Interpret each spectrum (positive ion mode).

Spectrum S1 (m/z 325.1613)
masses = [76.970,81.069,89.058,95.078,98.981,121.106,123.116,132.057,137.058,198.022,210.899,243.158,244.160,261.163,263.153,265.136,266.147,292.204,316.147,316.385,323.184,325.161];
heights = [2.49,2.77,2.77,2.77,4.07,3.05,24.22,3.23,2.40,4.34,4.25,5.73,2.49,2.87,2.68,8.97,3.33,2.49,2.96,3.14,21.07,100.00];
Tentative composition C15H26NaO6+. A better scan would help confirm this. RT = 300 s

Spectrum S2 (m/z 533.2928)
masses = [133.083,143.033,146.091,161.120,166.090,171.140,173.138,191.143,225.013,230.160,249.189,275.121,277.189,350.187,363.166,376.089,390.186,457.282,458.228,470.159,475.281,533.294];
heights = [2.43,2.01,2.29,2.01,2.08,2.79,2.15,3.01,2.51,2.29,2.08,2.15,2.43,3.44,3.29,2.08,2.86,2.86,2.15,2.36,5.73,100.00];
Tentative composition C24H46NaO11+. A better scan would help confirm this. RT = 301 s

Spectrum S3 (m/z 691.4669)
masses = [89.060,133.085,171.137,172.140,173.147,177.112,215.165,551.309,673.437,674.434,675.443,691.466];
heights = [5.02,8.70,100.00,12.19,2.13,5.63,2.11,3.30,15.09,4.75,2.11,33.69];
Tentatively CCCCCCCC(=O)OCCOCCOCCOCCOCCOCCOCCOCCOCCOCCOCCOCCO (C32H64O14, [M+NH4]+). Class: Fatty Acyls. The selected precursor is its M+1 isotope peak. RT = 302 s

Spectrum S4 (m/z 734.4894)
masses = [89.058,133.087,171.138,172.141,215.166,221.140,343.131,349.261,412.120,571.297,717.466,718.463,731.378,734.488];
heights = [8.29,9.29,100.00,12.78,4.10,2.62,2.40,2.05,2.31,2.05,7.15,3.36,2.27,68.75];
ann = ["","C6H13O3+","C10H19O2+","","","","","","","","C34H69O15+ (loss of NH3)","","","C34H72NO15+ precursor"]
[M+NH4]+ of C34H68O15, probably CCCCCCCC(=O)OCCOCCOCCOCCOCCOCCOCCOCCOCCOCCOCCOCCOCCO. Class: Fatty Acyls. RT = 302 s.
Possible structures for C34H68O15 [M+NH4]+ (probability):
- CCCCCCCC(=O)OCCOCCOCCOCCOCCOCCOCCOCCOCCOCCOCCOCCOCCO: 72%
- CCCCC(CC)C(=O)OCCOCCOCCOCCOCCOCCOCCOCCOCCOCCOCCOCCOCCO: 4%
- other: 24%

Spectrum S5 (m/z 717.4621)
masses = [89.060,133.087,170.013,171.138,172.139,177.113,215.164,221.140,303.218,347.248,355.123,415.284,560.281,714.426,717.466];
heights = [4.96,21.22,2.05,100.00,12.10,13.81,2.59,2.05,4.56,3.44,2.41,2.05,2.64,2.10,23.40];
ann = ["C4H9O2+","","","C10H19O2+","","","","","C16H31O5+","","","","","","C34H69O15+ precursor"]
Tentative composition C34H69O15+. A better scan would help confirm this. RT = 303 s.
Possible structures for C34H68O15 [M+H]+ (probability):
- CCCCC(CC)C(=O)OCCOCCOCCOCCOCCOCCOCCOCCOCCOCCOCCOCCOCCO: 11%
- CCCCCCCC(=O)OCCOCCOCCOCCOCCOCCOCCOCCOCCOCCOCCOCCOCCO: 10%
- other: 79%

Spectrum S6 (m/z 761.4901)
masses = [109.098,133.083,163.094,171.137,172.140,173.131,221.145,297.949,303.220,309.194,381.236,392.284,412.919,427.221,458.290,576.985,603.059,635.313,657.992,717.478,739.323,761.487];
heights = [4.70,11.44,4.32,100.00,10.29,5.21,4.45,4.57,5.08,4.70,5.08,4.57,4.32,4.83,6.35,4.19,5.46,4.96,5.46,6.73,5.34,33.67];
ann = ["","","","C10H19O2+","","C13H17+","","","","","","","","","","","","","","","","C36H73O16+ precursor"]
Tentative composition C36H73O16+. RT = 304 s.
Possible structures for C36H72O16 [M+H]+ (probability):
- CCCCC(CC)C(=O)OCCOCCOCCOCCOCCOCCOCCOCCOCCOCCOCCOCCOCCOCCO: 17%
- CCCCCCCC(=O)OCCOCCOCCOCCOCCOCCOCCOCCOCCOCCOCCOCCOCCOCCO: 11%
- other: 72%

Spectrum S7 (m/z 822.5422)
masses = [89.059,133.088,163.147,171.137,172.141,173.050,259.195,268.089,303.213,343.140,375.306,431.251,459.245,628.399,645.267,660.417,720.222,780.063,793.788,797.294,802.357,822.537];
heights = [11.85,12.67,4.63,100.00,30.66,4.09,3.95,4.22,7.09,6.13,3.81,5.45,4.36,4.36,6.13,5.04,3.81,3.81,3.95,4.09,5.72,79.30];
ann = ["C4H9O2+","","","C10H19O2+","","","","","","C16H23O8+","","","C19H39O12+","","","C30H62NO14+ (loss of C8H18O3)","","","","","","C38H80NO17+ precursor"]
Tentatively CCCCCCCC(=O)OCCOCCOCCOCCOCCOCCOCCOCCOCCOCCOCCOCCOCCOCCOCCO (C38H76O17, [M+NH4]+). Class: Fatty Acyls. A better scan would help confirm this. RT = 305 s.
Possible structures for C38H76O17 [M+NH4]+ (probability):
- CCCCCCCC(=O)OCCOCCOCCOCCOCCOCCOCCOCCOCCOCCOCCOCCOCCOCCOCCO: 63%
- CCCCC(CC)C(=O)OCCOCCOCCOCCOCCOCCOCCOCCOCCOCCOCCOCCOCCOCCOCCO: 3%
- other: 34%

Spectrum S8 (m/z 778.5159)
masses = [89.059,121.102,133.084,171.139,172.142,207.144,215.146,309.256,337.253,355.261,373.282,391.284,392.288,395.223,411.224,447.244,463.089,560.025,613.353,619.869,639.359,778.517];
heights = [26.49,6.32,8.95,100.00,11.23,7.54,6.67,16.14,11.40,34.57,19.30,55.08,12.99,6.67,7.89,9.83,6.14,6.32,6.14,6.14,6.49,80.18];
ann = ["C4H9O2+","","","","","","","C23H33+","C24H33O+","C24H35O2+","","C24H39O4+","","","","C18H39O12+","","","","","","C36H76NO16+ precursor"]
The ion is C36H76NO16+. Class: Fatty Acyls. A better scan would help confirm this. RT = 305 s

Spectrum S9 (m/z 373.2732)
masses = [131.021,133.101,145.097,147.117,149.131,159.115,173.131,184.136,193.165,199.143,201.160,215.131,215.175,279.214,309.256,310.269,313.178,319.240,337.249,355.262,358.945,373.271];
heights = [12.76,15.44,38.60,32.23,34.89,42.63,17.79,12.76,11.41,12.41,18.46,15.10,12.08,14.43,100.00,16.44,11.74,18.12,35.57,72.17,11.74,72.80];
The ion is C24H37O3+. RT = 306 s

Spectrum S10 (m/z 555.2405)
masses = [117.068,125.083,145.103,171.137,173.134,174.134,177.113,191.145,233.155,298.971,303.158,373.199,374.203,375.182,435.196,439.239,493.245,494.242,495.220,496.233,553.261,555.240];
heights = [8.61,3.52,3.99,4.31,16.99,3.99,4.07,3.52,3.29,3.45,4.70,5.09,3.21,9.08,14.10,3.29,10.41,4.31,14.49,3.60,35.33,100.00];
Tentative composition C25H40NaO12+. This ion alone may not settle the call. RT = 307 s

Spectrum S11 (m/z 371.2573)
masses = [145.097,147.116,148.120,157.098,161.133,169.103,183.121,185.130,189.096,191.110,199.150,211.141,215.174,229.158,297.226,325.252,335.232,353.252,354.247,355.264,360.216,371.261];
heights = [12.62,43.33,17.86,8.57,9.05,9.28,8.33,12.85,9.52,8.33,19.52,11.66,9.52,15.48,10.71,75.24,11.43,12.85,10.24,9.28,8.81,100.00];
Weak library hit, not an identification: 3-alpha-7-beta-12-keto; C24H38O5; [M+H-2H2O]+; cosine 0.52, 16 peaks. Mass differences fit CH2O2 to 325.252. Low-mass fragments fit 161.133 C12H17+, 147.116 C11H15+. RT = 308 s

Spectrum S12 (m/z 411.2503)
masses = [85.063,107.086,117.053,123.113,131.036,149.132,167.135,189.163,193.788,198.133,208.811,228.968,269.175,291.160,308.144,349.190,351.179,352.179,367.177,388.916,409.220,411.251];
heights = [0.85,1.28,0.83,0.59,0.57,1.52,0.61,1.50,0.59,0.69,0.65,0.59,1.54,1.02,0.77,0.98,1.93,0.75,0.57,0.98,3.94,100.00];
Tentative composition C24H36NaO4+. A better scan would help confirm this. RT = 310 s

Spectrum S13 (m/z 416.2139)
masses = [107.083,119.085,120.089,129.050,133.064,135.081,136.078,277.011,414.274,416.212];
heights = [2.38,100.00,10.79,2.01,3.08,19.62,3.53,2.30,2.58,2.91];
Low-mass fragments fit 135.081 C9H11O+, 119.085 C9H11+. RT = 312 s

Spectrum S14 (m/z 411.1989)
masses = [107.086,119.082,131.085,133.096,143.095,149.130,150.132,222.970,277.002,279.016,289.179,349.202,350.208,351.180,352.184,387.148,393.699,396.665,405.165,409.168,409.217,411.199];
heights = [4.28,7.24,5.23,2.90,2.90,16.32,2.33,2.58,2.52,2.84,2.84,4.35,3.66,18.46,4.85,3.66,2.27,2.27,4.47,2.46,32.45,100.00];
Tentative composition C19H32NaO8+. RT = 313 s

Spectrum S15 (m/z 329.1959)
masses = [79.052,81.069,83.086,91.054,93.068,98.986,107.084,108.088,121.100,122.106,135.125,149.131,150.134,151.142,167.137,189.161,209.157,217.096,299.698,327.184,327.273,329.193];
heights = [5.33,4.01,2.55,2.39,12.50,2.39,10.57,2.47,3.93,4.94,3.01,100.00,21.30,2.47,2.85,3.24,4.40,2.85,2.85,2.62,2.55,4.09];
ann = ["","","","","","","","","","","","C11H17+ (loss of C6H12O6)","","","","","","","","","","C17H29O6+ precursor"]
Ion C17H29O6+, likely [M+H]+ of C17H28O6; structure open. A better scan would help confirm this. RT = 315 s

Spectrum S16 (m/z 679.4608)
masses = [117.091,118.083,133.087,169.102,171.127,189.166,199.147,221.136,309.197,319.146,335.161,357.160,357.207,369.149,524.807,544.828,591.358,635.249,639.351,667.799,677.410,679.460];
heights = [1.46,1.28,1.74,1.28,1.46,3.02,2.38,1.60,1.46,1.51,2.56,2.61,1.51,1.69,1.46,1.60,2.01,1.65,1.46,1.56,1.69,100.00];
The ion is C33H68NaO12+. This ion alone may not settle the call. RT = 318 s

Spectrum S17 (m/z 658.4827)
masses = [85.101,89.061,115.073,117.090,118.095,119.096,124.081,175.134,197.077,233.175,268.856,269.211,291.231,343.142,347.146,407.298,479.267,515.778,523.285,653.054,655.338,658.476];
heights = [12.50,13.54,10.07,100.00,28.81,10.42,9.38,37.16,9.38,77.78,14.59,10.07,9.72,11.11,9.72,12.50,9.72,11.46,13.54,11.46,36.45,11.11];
Low-mass fragments fit 85.101 C6H13+. RT = 318 s

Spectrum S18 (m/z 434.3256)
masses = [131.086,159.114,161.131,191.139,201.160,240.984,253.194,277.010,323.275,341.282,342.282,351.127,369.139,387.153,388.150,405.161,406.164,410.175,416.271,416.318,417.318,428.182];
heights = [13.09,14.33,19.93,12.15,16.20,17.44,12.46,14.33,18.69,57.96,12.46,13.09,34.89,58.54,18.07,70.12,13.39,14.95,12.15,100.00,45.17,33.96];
The ion is C26H44NO4+. Much of the strong signal is not assigned to this ion. RT = 319 s

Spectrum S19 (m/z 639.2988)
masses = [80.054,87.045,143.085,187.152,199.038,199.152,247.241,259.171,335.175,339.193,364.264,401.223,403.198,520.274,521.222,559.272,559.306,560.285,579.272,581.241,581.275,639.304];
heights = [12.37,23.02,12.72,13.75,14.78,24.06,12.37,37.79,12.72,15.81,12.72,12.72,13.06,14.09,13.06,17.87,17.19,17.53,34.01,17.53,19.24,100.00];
Low-mass fragments fit 143.085 C11H11+, 87.045 C4H7O2+. RT = 319 s

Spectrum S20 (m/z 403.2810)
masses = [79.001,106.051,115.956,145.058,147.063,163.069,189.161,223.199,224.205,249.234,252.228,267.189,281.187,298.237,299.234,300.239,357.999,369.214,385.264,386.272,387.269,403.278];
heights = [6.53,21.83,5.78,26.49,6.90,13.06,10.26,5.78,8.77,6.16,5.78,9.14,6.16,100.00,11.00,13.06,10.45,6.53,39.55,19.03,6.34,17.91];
ann = ["","C3H8NO3+","","","","","","","","","","C11H27N2O5+ (loss of C9H12O)","","C17H32NO3+ (loss of C3H7NO3)","C16H31N2O3+ (loss of C4H8O3)","","","","","","","C20H39N2O6+ precursor"]
Ion C20H39N2O6+, likely [M+H]+ of C20H38N2O6; structure open. A better scan would help confirm this. RT = 321 s.
Possible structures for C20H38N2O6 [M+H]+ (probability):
- CCCCCCCCCCCCC(O)CC(=O)NCC(=O)NC(CO)C(=O)O (in silico): 8%
- CC(C)CCCCCCCCCC(O)CC(=O)NCC(=O)NC(CO)C(=O)O (in silico): 3%
- other: 89%

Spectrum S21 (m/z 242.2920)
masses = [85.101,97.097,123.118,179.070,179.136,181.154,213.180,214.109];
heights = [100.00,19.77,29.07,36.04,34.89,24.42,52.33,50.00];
No annotation. RT = 322 s

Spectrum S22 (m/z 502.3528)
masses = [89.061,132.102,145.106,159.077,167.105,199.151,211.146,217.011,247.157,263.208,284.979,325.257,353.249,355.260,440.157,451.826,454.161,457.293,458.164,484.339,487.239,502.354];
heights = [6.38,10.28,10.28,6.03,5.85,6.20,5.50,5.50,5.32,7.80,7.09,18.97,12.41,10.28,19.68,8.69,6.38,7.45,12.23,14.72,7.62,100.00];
Tentative composition C30H48NO5+. RT = 322 s

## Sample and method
Organism or sample type: Homo sapiens
Mass spectrometer: maXis
Study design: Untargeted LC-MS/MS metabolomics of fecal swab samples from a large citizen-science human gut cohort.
This injection: clinical group: healthy; extract: 90% ethanol, resuspended in 50% methanol; material: feces
Title: AmericanGut3K dataset
